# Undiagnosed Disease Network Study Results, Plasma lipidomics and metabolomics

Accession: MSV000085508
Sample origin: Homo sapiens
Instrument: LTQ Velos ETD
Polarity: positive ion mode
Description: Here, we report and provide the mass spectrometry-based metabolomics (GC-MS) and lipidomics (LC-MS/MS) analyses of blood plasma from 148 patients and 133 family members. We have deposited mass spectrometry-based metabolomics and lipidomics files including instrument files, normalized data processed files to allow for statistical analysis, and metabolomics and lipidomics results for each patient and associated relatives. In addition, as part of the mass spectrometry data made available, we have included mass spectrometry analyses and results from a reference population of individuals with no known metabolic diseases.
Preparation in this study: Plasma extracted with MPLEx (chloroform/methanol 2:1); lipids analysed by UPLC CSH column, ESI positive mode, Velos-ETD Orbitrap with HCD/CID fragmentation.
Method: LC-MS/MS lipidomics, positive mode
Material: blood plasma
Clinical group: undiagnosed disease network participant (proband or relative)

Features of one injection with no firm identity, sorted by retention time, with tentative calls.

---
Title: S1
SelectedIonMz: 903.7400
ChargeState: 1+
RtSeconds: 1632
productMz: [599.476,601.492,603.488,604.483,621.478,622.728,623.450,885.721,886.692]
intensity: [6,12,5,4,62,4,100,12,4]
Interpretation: Ion formula C57H100NaO6+; adduct and structure open. This scan alone may not settle the call. Much of the strong signal is not assigned to this ion.

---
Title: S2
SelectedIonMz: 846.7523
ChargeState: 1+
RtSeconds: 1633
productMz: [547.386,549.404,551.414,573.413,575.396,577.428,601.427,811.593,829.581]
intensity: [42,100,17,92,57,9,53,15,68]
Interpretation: Ion formula C53H100NO6+; adduct and structure open. This scan alone may not settle the call. Much of the strong signal is not assigned to this ion.

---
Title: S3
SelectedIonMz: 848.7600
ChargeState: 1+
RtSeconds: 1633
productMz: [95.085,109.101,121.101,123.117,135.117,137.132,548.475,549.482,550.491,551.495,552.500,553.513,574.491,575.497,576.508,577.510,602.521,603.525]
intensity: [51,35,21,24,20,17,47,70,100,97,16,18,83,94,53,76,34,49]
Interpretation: Ion formula C53H100NO6+; adduct and structure open. What was isolated is the M+2 isotope of that ion.

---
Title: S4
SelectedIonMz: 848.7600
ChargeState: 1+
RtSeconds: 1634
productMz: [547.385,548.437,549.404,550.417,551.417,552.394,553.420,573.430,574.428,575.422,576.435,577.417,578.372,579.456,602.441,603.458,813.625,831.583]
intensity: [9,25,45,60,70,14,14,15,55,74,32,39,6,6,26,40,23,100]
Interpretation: Tentative composition C53H100NO6+. What was isolated is the M+2 isotope of that ion.

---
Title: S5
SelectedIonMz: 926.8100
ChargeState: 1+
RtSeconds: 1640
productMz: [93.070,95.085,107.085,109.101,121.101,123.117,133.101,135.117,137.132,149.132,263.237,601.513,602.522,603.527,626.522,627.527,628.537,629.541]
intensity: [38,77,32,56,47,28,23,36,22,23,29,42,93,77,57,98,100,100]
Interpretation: Ion formula C59H108NO6+; adduct and structure open.

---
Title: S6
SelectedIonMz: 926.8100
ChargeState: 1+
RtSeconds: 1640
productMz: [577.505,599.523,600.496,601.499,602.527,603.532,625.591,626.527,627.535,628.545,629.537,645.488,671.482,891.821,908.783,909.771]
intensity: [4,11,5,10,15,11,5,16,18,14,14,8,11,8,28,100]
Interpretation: Tentative composition C59H106NO6+. What was isolated is the M+2 isotope of that ion.

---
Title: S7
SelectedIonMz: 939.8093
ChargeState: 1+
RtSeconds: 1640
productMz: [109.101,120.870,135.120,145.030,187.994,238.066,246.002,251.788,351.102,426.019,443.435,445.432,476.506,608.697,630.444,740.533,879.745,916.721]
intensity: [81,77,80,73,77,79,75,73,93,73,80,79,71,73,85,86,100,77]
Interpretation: Tentative composition C59H107N2O6+. Another ion of the same compound would help confirm this.

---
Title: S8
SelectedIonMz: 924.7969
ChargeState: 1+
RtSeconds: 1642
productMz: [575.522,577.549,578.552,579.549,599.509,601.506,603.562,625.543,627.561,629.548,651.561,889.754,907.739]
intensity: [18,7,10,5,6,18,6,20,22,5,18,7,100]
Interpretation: Tentative composition C59H106NO6+.
